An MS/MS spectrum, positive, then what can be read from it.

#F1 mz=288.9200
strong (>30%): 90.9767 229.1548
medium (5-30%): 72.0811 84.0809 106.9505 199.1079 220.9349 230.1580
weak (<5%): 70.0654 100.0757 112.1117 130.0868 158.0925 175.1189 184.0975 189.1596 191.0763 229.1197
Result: Likely inorganic or metal-containing ion. A better scan would help confirm this. RT 0.2 min.

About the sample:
Organism: Mus musculus
MS platform: Q Exactive
Latitude and longitude as deposited: 40.10 N, 107.25 W
Strain: C57BL/6N
Treatment: vehicle (borate-buffered saline)
Social defeat: SHC
Setting: normal light:dark cycle
Time: day -1
Method: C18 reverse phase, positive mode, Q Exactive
Material: feces
Data set: ONR Primary - Stool
Accession: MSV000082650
